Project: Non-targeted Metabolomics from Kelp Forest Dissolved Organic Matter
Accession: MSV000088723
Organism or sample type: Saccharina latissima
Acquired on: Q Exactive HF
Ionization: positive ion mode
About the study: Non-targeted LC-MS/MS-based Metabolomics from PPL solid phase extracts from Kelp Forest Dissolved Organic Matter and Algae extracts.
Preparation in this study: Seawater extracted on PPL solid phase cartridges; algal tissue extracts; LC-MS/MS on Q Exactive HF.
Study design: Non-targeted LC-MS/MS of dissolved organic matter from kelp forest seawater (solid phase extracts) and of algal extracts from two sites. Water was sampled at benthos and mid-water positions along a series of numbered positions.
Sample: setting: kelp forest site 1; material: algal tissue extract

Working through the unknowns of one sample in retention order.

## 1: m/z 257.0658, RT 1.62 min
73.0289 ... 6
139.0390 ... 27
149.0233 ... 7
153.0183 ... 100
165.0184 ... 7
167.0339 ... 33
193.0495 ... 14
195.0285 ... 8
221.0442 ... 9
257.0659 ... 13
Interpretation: Tentative composition C11H13O7+. Another ion of the same compound would help confirm this. Confidence 0.53.
Fragment ions: 73.0289 C3H5O2+; 139.0390 C7H7O3+; 149.0233 C8H5O3+; 153.0183 C7H5O4+; 165.0184 C8H5O4+; 167.0339 C8H7O4+; 193.0495 C10H9O4+; 195.0285 C9H7O5+; 221.0442 C11H9O5+; 257.0659 C11H13O7+ precursor

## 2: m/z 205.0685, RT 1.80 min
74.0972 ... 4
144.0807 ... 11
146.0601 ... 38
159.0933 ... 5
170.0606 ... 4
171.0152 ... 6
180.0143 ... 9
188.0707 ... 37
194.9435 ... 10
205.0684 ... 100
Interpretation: Tentative composition C6H14NaO6+.

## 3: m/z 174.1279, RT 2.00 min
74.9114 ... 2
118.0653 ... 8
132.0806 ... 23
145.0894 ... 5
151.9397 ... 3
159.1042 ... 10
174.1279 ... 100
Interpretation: [M+H]+ of C12H15N, probably 2,2,4-Trimethyl-1,2-dihydroquinoline, CC1=CC(C)(C)Nc2ccccc21. Confidence 0.80.
Structure candidates for C12H15N [M+H]+, most likely first: 2,2,4-Trimethyl-1,2-dihydroquinoline, CC1=CC(C)(C)Nc2ccccc21, p=0.80; not listed, p=0.20
Fragment ions: 118.0653 C8H8N+; 132.0806 C9H10N+; 145.0894 C10H11N+•; 159.1042 C11H13N+•; 174.1279 C12H16N+ precursor
